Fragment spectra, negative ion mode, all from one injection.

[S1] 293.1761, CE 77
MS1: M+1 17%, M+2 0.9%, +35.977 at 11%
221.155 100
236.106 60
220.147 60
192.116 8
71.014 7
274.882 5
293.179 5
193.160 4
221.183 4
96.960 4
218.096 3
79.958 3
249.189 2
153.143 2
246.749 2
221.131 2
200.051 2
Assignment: [M-H]- of C17H26O4; probably CC(C)(C)C1=CC(O)(CCC(=O)O)C=C(C(C)(C)C)C1=O or a near isomer. tR 1172 s.
Structure candidates for C17H26O4 [M-H]-, most likely first: 43% CC(C)(C)C1=CC(O)(CCC(=O)O)C=C(C(C)(C)C)C1=O; 57% other

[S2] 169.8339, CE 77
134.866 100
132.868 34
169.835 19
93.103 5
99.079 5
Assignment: Reads as inorganic or metal-containing ion. A better scan would help confirm this. tR 1173 s.

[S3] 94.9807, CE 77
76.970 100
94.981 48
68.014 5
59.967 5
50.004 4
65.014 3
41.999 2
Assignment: The ion is CH3O3S-. A better scan would help confirm this. tR 1173 s.
Structure candidates for CH4O3S [M-H]-, most likely first: 23% Methanesulfonic acid, CS(=O)(=O)O; 3% C=S(=O)(O)O; 74% other

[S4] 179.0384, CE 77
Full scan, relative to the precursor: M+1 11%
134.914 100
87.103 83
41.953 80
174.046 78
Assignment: The ion is C6H11O4S-. A better scan would help confirm this. Much of the strong signal is not assigned to this ion. tR 1173 s.

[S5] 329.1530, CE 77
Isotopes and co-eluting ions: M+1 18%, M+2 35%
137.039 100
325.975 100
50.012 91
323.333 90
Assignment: Best ion formula, uncertain: C17H26ClO4-. A better scan would help confirm this. Much of the strong signal is not assigned to this ion. tR 1173 s.

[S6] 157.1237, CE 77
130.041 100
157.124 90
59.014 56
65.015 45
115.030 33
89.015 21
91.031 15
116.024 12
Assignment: Likely formula C9H18O2 ([M-H]-, ion C9H17O2-). Much of the strong signal is not assigned to this ion. The spectrum may be mixed. tR 1173 s.

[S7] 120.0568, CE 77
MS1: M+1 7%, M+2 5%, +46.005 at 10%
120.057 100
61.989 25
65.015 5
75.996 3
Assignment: The ion is C6H6N3-. A better scan would help confirm this. tR 1174 s.

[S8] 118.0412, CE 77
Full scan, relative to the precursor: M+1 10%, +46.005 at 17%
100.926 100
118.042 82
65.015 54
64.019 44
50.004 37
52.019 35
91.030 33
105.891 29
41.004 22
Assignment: Likely formula C6H5N3 ([M-H]-, ion C6H4N3-). tR 1174 s.
Structure candidates for C6H5N3 [M-H]-, most likely first: 14% 1H-imidazo[4,5-b]pyridine, c1cnc2nc[nH]c2c1; 86% other

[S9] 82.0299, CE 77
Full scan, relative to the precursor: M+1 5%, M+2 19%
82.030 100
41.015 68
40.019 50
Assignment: Best ion formula, uncertain: C4H4NO-. tR 1174 s.

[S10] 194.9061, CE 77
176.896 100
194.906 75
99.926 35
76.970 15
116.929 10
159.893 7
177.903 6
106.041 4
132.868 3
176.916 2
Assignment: Reads as inorganic or metal-containing ion. tR 1174 s.

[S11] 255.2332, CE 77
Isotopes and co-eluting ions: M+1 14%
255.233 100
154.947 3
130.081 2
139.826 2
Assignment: The ion is C16H31O2-. tR 1174 s.

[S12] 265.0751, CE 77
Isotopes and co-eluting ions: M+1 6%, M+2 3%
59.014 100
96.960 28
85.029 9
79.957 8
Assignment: The ion is C10H17O6S-. A better scan would help confirm this. tR 1175 s.

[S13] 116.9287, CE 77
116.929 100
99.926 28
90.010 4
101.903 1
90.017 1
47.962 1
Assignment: Reads as inorganic or metal-containing ion. tR 1175 s.

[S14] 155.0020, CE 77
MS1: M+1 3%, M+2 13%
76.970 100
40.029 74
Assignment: Best ion formula, uncertain: C3H7O5S-. A better scan would help confirm this. tR 1175 s.
Structure candidates for C3H8O5S [M-H]-, most likely first: 7% methyl 2,2-dihydroxyethanesulfonate, COS(=O)(=O)CC(O)O; 3% 2-hydroxypropan-2-yl hydrogen sulfate, CC(C)(O)OS(=O)(=O)O; 3% LLQ, O=S(=O)(O)CC(O)CO; 87% other

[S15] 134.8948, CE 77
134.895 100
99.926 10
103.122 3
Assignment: Reads as inorganic or metal-containing ion. A better scan would help confirm this. The spectrum may be mixed. tR 1175 s.

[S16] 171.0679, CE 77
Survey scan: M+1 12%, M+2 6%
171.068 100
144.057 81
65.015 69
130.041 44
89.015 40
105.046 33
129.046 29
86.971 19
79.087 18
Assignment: The ion is C9H7N4-. A better scan would help confirm this. tR 1175 s.

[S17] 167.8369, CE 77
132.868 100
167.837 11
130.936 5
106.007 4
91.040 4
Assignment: Reads as inorganic or metal-containing ion. tR 1176 s.

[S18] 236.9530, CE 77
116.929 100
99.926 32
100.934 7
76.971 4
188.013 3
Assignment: Reads as inorganic or metal-containing ion. A better scan would help confirm this. tR 1176 s.

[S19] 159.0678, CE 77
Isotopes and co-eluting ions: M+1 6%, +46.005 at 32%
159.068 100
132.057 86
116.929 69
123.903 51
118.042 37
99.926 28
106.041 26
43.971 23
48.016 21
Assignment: Best ion formula, uncertain: C8H7N4-. A better scan would help confirm this. tR 1176 s.

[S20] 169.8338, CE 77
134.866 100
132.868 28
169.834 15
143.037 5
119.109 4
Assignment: Reads as inorganic or metal-containing ion. A better scan would help confirm this. tR 1176 s.

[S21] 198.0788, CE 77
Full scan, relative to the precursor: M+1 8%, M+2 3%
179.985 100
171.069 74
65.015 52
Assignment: The ion is C10H8N5-. A better scan would help confirm this. tR 1176 s.

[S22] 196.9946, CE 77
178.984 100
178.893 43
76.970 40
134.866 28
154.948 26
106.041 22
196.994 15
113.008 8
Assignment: Reads as inorganic or metal-containing ion. The spectrum may be mixed. tR 1176 s.

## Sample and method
Species: Escherichia coli
Instrument: Thermo Orbitrap Exploris 240
Time: 2 h
Strain: clinical isolate
Dose: 4x MIC
Material: bacterial cell pellet
Title: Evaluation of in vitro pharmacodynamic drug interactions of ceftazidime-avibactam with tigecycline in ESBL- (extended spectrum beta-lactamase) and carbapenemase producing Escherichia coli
